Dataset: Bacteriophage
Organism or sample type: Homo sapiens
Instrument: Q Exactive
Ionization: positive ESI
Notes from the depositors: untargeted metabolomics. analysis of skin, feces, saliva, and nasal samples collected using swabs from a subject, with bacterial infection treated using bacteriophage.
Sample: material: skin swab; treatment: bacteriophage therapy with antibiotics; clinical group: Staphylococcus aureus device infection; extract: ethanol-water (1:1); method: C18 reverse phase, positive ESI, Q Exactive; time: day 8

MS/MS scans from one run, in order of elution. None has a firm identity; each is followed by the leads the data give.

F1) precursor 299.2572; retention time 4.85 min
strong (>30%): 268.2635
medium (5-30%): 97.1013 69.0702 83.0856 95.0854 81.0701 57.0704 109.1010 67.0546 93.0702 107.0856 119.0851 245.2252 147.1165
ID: The ion is C18H35O3+. Confidence 1.00.
Annotated peaks: 57.0704 C4H9+; 67.0546 C5H7+; 69.0702 C5H9+; 81.0701 C6H9+; 83.0856 C6H11+; 93.0702 C7H9+; 95.0854 C7H11+; 97.1013 C7H13+; 107.0856 C8H11+; 109.1010 C8H13+; 119.0851 C9H11+; 147.1165 C11H15+
Candidates for C18H34O3 [M+H]+, with the chance of each: FA 18:1+1O, CCCCCCCCC1OC1CCCCCCCC(=O)O: 0.23; other: 0.77

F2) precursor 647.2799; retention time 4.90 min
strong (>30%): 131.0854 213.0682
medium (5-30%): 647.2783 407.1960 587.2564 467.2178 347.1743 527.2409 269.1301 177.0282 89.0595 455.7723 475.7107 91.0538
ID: Precursor loses C6H12O6 to 467.2178. Low-mass fragments fit 131.0854 C10H11+, 91.0538 C7H7+, 89.0595 C4H9O2+.

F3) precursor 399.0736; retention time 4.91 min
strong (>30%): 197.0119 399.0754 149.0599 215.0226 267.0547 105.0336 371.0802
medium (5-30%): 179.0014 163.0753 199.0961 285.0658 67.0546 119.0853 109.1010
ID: Low-mass fragments fit 119.0853 C9H11+, 109.1010 C8H13+, 67.0546 C5H7+.

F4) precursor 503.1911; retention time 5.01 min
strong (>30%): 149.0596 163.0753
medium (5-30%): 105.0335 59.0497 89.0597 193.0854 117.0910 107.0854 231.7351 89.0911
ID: Ion formula probably C26H31O10+. Class: Benzene and substituted derivatives. Confidence 0.83.
Annotated peaks: 59.0497 C3H7O+; 89.0597 C4H9O2+; 105.0335 C7H5O+; 107.0854 C8H11+; 117.0910 C6H13O2+; 149.0596 C9H9O2+; 163.0753 C10H11O2+; 193.0854 C11H13O3+

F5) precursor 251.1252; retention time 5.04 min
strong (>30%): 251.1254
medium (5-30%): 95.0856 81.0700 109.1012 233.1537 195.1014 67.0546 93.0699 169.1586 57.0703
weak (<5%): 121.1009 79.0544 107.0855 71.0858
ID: Likely formula C12H20O4 ([M+Na]+, ion C12H20NaO4+). Confidence 0.88.
Annotated peaks: 57.0703 C4H9+; 67.0546 C5H7+; 71.0858 C5H11+; 79.0544 C6H7+; 81.0700 C6H9+; 93.0699 C7H9+; 95.0856 C7H11+; 107.0855 C8H11+; 109.1012 C8H13+; 121.1009 C9H13+; 195.1014 C11H15O3+ loss of CH5NaO; 251.1254 precursor

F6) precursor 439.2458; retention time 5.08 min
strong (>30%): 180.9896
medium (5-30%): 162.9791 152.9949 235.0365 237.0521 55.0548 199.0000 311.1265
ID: Likely formula C20H39O8P ([M+H]+, ion C20H40O8P+). Confidence 0.79.
Annotated peaks: 55.0548 C4H7+; 152.9949 C3H6O5P+; 162.9791 C4H4O5P+; 180.9896 C4H6O6P+; 199.0000 C4H8O7P+; 235.0365 C8H12O6P+; 237.0521 C8H14O6P+
Candidates for C20H39O8P [M+H]+, with the chance of each: CCCCOC(=O)C(CC(=O)OCCCCO)P(=O)(OCCCC)OCCCC (in silico): 0.12; CCCCOC(=O)C(CC(=O)OCC(O)CC)P(=O)(OCCCC)OCCCC (in silico): 0.03; other: 0.85

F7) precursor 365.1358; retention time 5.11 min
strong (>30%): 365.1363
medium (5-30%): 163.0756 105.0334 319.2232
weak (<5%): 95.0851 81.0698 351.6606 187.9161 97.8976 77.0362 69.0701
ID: [M+Na]+ of C20H22O5; best candidate, uncertain: Di(propylene glycol) dibenzoate, CC(COCC(C)OC(=O)c1ccccc1)OC(=O)c1ccccc1. Confidence 0.52.
Annotated peaks: 69.0701 C5H9+; 81.0698 C6H9+; 95.0851 C7H11+; 105.0334 C7H5O+; 163.0756 C10H11O2+; 365.1363 precursor
Candidates for C20H22O5 [M+Na]+, with the chance of each: Di(propylene glycol) dibenzoate, CC(COCC(C)OC(=O)c1ccccc1)OC(=O)c1ccccc1: 0.52; 3-(3-benzoyloxypropoxy)propyl benzoate, O=C(OCCCOCCCOC(=O)c1ccccc1)c1ccccc1: 0.07; other: 0.41

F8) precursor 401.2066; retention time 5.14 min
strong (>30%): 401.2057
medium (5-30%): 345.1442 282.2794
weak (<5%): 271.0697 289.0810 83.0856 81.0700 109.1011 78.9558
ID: Ion formula probably C22H29N2O5+. This ion alone may not settle the call. Confidence 0.57.
Annotated peaks: 81.0700 C6H9+; 83.0856 C6H11+; 109.1011 C8H13+; 289.0810 C14H13N2O5+; 345.1442 C18H21N2O5+ loss of C4H8; 401.2057 precursor

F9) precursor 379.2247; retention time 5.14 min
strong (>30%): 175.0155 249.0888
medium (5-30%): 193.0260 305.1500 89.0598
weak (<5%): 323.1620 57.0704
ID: Low-mass fragments fit 89.0598 C4H9O2+. Tentative formulas, best first: C18H36O6P+, score 0.15.

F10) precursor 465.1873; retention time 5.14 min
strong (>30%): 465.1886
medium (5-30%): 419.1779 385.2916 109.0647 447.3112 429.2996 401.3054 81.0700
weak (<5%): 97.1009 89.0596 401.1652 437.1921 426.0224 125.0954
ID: Precursor loses CO to 437.1921. Low-mass fragments fit 109.0647 C7H9O+, 97.1009 C7H13+, 89.0596 C4H9O2+, 81.0700 C6H9+.

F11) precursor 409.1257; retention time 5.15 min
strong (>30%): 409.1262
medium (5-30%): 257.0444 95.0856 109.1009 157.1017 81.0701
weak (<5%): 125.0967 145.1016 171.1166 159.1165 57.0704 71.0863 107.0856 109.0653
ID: Ion formula probably C21H22NaO7+. A better scan would help confirm this. Confidence 0.80.
Annotated peaks: 57.0704 C4H9+; 71.0863 C5H11+; 81.0701 C6H9+; 95.0856 C7H11+; 107.0856 C8H11+; 109.0653 C7H9O+; 109.1009 C8H13+; 125.0967 C8H13O+; 145.1016 C11H13+; 157.1017 C12H13+; 159.1165 C12H15+; 171.1166 C13H15+; 257.0444 C14H9O5+; 409.1262 precursor

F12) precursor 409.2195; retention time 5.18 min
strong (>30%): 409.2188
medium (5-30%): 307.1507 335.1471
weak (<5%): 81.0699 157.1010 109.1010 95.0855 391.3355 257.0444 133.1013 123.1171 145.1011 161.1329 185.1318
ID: Likely formula C20H34O7 ([M+Na]+, ion C20H34NaO7+). Confidence 0.88.
Annotated peaks: 81.0699 C6H9+; 95.0855 C7H11+; 109.1010 C8H13+; 123.1171 C9H15+; 133.1013 C10H13+; 145.1011 C11H13+; 157.1010 C12H13+; 161.1329 C12H17+; 185.1318 C14H17+; 307.1507 C15H24NaO5+; 335.1471 C16H24NaO6+ loss of C4H10O; 409.2188 precursor

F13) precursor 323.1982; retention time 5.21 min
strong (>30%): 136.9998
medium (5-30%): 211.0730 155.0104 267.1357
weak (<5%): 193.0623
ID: [M+H]+ of C15H31O5P, probably butyl 3-dibutoxyphosphorylpropanoate, CCCCOC(=O)CCP(=O)(OCCCC)OCCCC. Class: Organic phosphonic acids and derivatives. Confidence 0.73.
Annotated peaks: 136.9998 C3H6O4P+; 155.0104 C3H8O5P+; 193.0623 C7H14O4P+; 211.0730 C7H16O5P+; 267.1357 C11H24O5P+ loss of C4H8
Candidates for C15H31O5P [M+H]+, with the chance of each: butyl 3-dibutoxyphosphorylpropanoate, CCCCOC(=O)CCP(=O)(OCCCC)OCCCC: 0.73; other: 0.27

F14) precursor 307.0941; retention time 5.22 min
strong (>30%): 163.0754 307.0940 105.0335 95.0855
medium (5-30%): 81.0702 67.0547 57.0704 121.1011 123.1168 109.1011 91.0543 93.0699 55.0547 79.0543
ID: Likely formula C17H16O4 ([M+Na]+, ion C17H16NaO4+). Confidence 0.87.
Annotated peaks: 55.0547 C4H7+; 57.0704 C4H9+; 67.0547 C5H7+; 79.0543 C6H7+; 81.0702 C6H9+; 91.0543 C7H7+; 93.0699 C7H9+; 95.0855 C7H11+; 105.0335 C7H5O+; 121.1011 C9H13+; 163.0754 C10H11O2+; 307.0940 precursor
Candidates for C17H16O4 [M+Na]+, with the chance of each: CC(COC(=O)c1ccccc1)OC(=O)c1ccccc1: 0.47; 3-benzoyloxypropyl benzoate, O=C(OCCCOC(=O)c1ccccc1)c1ccccc1: 0.14; other: 0.39

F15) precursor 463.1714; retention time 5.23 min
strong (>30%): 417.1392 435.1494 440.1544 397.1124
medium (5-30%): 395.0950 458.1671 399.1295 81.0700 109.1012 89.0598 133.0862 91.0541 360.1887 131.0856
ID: Low-mass fragments fit 133.0862 C6H13O3+, 131.0856 C10H11+, 109.1012 C8H13+, 91.0541 C7H7+, 89.0598 C4H9O2+, 81.0700 C6H9+.

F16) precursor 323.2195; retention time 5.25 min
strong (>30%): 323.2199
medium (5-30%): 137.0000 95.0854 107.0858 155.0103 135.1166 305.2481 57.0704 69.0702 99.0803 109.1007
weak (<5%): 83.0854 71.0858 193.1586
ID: Ion formula probably C17H32NaO4+. This ion alone may not settle the call. Confidence 0.65.
Annotated peaks: 57.0704 C4H9+; 69.0702 C5H9+; 71.0858 C5H11+; 83.0854 C6H11+; 95.0854 C7H11+; 99.0803 C6H11O+; 107.0858 C8H11+; 109.1007 C8H13+; 135.1166 C10H15+; 193.1586 C13H21O+; 323.2199 precursor

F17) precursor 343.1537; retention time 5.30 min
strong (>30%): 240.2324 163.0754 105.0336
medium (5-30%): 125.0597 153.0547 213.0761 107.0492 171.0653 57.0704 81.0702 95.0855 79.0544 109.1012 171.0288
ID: Ion formula probably C20H23O5+. Confidence 0.57.
Annotated peaks: 57.0704 C4H9+; 79.0544 C6H7+; 81.0702 C6H9+; 95.0855 C7H11+; 105.0336 C7H5O+; 107.0492 C7H7O+; 109.1012 C8H13+; 125.0597 C7H9O2+; 153.0547 C8H9O3+; 163.0754 C10H11O2+; 171.0288 C7H7O5+; 171.0653 C8H11O4+; 213.0761 C10H13O5+

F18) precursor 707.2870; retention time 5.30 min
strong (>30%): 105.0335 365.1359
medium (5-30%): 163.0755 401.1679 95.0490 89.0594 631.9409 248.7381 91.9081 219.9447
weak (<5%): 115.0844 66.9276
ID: Low-mass fragments fit 95.0490 C6H7O+, 89.0594 C4H9O2+.

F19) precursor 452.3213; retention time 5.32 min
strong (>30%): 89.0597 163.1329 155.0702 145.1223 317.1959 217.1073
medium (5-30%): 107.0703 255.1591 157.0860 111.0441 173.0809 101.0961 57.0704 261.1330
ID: [M+NH4]+ of C22H42O8, probably Bis[2-(2-butoxyethoxy)ethyl] hexandioate, CCCCOCCOCCOC(=O)CCCCC(=O)OCCOCCOCCCC. Confidence 0.71.
Annotated peaks: 57.0704 C4H9+ (piece *CCCC); 89.0597 C4H9O2+; 101.0961 C6H13O+ (piece *CCOCCCC); 107.0703 C4H11O3+; 111.0441 C6H7O2+; 145.1223 C8H17O2+ (piece *CCOCCOCCCC); 155.0702 C8H11O3+; 157.0860 C8H13O3+; 163.1329 C8H19O3+ (piece *OCCOCCOCCCC); 173.0809 C8H13O4+; 217.1073 C10H17O5+
Candidates for C22H42O8 [M+NH4]+, with the chance of each: Bis[2-(2-butoxyethoxy)ethyl] hexandioate, CCCCOCCOCCOC(=O)CCCCC(=O)OCCOCCOCCCC: 0.71; bis[2-(2-butoxyethoxy)ethyl] 2-propylpropanedioate, CCCCOCCOCCOC(=O)C(CCC)C(=O)OCCOCCOCCCC: 0.03; other: 0.26

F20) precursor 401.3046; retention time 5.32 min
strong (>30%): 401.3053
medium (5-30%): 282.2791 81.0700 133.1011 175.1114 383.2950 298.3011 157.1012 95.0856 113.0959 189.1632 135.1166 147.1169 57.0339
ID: The ion is C26H41O3+. Class: Steroids and steroid derivatives. Confidence 0.99.
Annotated peaks: 57.0339 C3H5O+; 81.0700 C6H9+; 95.0856 C7H11+; 113.0959 C7H13O+; 133.1011 C10H13+; 135.1166 C10H15+; 147.1169 C11H15+; 157.1012 C12H13+; 175.1114 C12H15O+; 189.1632 C14H21+; 383.2950 C26H39O2+ loss of H2O; 401.3053 precursor
Candidates for C26H40O3 [M+H]+, with the chance of each: Inecalcitol, CC(CC#CC(C)(C)O)C1CCC2C(=CC=C3CC(O)CC(O)C3)CCCC21C: 0.10; CCC(=O)CCC(C)C1CCC2C3C(=O)C=C4CC(O)CCC4(C)C3CCC12C (in silico): 0.06; CCC(=O)CCC(C)C1CCC2C3CCC4=CC(=O)CCC4(C)C3(O)CCC12C: 0.05; other: 0.79

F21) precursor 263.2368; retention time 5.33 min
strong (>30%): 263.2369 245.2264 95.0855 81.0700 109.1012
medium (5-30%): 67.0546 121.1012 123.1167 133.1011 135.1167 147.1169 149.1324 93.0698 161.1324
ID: The ion is C18H31O+. Class: Fatty Acyls. Confidence 1.00.
Annotated peaks: 67.0546 C5H7+; 81.0700 C6H9+; 93.0698 C7H9+; 95.0855 C7H11+; 109.1012 C8H13+; 121.1012 C9H13+; 123.1167 C9H15+; 133.1011 C10H13+; 135.1167 C10H15+; 147.1169 C11H15+; 149.1324 C11H17+; 161.1324 C12H17+; 245.2264 C18H29+ loss of H2O; 263.2369 precursor

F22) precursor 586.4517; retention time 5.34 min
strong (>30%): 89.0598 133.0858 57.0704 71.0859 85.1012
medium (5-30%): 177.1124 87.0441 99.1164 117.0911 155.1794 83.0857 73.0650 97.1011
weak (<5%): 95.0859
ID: Tentatively CCCCCCCCCCCOCCOCCOCCOCCOCCOCCOCCOCCOCCO or a related isomer (C29H60O10, [M+NH4]+). Class: Organooxygen compounds. Confidence 0.61.
Annotated peaks: 57.0704 C4H9+; 71.0859 C5H11+; 73.0650 C4H9O+; 83.0857 C6H11+; 85.1012 C6H13+; 87.0441 C4H7O2+; 89.0598 C4H9O2+; 95.0859 C7H11+; 97.1011 C7H13+; 99.1164 C7H15+; 117.0911 C6H13O2+; 133.0858 C6H13O3+; 155.1794 C11H23+; 177.1124 C8H17O4+
Candidates for C29H60O10 [M+NH4]+, with the chance of each: CCCCCCCCCCCOCCOCCOCCOCCOCCOCCOCCOCCOCCO: 0.61; other: 0.39

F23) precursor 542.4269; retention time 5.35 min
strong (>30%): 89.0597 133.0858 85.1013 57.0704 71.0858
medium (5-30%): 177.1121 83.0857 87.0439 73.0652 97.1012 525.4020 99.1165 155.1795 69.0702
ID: Tentatively CCCCCCCCCCCOCCOCCOCCOCCOCCOCCOCCOCCO or a related isomer (C27H56O9, [M+NH4]+). Class: Organooxygen compounds. Confidence 0.60.
Annotated peaks: 57.0704 C4H9+; 69.0702 C5H9+; 71.0858 C5H11+; 73.0652 C4H9O+; 83.0857 C6H11+; 85.1013 C6H13+; 87.0439 C4H7O2+; 89.0597 C4H9O2+; 97.1012 C7H13+; 99.1165 C7H15+; 133.0858 C6H13O3+; 155.1795 C11H23+; 177.1121 C8H17O4+
Candidates for C27H56O9 [M+NH4]+, with the chance of each: CCCCCCCCCCCOCCOCCOCCOCCOCCOCCOCCOCCO: 0.60; other: 0.40

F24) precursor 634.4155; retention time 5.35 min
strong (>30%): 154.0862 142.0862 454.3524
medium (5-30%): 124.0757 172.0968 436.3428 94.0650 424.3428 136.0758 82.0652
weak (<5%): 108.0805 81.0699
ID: Precursor loses C6H12O6 to 454.3524. Tentative formulas, best first: C32H60NO11+, score 0.78. Assuming C32H60NO11+: peaks explained: 454.3524 C26H48NO5+, 436.3428 C26H46NO4+, 424.3428 C25H46NO4+, 172.0968 C8H14NO3+, 154.0862 C8H12NO2+, 81.0699 C6H9+.

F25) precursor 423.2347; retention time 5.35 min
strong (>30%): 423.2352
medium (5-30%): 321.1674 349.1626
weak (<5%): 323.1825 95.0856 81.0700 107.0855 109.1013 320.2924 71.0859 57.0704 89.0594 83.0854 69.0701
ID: Likely formula C21H36O7 ([M+Na]+, ion C21H36NaO7+). Confidence 0.73.
Annotated peaks: 57.0704 C4H9+; 69.0701 C5H9+; 71.0859 C5H11+; 81.0700 C6H9+; 83.0854 C6H11+; 89.0594 C4H9O2+; 95.0856 C7H11+; 107.0855 C8H11+; 109.1013 C8H13+; 321.1674 C16H26NaO5+; 323.1825 C16H28NaO5+; 349.1626 C17H26NaO6+ loss of C4H10O; 423.2352 precursor

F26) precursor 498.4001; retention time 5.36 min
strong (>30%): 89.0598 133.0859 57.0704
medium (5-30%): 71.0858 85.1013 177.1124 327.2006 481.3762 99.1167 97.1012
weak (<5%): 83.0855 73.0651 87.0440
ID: Tentatively CCCCCCCCCCCOCCOCCOCCOCCOCCOCCOCCO or a related isomer (C25H52O8, [M+NH4]+). Class: Organooxygen compounds. Confidence 0.69.
Annotated peaks: 57.0704 C4H9+; 71.0858 C5H11+; 73.0651 C4H9O+; 83.0855 C6H11+; 85.1013 C6H13+; 87.0440 C4H7O2+; 89.0598 C4H9O2+; 97.1012 C7H13+; 99.1167 C7H15+; 133.0859 C6H13O3+; 177.1124 C8H17O4+; 327.2006 C14H31O8+
Candidates for C25H52O8 [M+NH4]+, with the chance of each: CCCCCCCCCCCOCCOCCOCCOCCOCCOCCOCCO: 0.69; other: 0.31

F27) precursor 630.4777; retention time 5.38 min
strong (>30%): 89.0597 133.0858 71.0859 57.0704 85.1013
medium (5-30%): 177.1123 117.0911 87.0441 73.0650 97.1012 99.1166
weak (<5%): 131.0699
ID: Tentatively CCCCCCCCCCCOCCOCCOCCOCCOCCOCCOCCOCCOCCOCCO or a related isomer (C31H64O11, [M+NH4]+). Class: Organooxygen compounds. Confidence 0.61.
Annotated peaks: 57.0704 C4H9+; 71.0859 C5H11+; 73.0650 C4H9O+; 85.1013 C6H13+; 87.0441 C4H7O2+; 89.0597 C4H9O2+; 97.1012 C7H13+; 99.1166 C7H15+; 117.0911 C6H13O2+; 131.0699 C6H11O3+; 133.0858 C6H13O3+; 177.1123 C8H17O4+
Candidates for C31H64O11 [M+NH4]+, with the chance of each: CCCCCCCCCCCOCCOCCOCCOCCOCCOCCOCCOCCOCCOCCO: 0.61; other: 0.39

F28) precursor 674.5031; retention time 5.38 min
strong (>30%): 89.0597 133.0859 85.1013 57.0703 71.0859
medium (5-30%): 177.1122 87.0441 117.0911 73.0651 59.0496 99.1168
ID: Tentatively CCCCCCCCCCCOCCOCCOCCOCCOCCOCCOCCOCCOCCOCCOCCO or a related isomer (C33H68O12, [M+NH4]+). Class: Organooxygen compounds. Confidence 0.66.
Annotated peaks: 57.0703 C4H9+; 59.0496 C3H7O+; 71.0859 C5H11+; 73.0651 C4H9O+; 85.1013 C6H13+; 87.0441 C4H7O2+; 89.0597 C4H9O2+; 99.1168 C7H15+; 117.0911 C6H13O2+; 133.0859 C6H13O3+; 177.1122 C8H17O4+
Candidates for C33H68O12 [M+NH4]+, with the chance of each: CCCCCCCCCCCOCCOCCOCCOCCOCCOCCOCCOCCOCCOCCOCCO: 0.66; other: 0.34

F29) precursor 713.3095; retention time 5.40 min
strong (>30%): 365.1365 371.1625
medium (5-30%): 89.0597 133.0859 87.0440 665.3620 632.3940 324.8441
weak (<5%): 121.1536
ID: Low-mass fragments fit 133.0859 C6H13O3+, 89.0597 C4H9O2+, 87.0440 C4H7O2+.
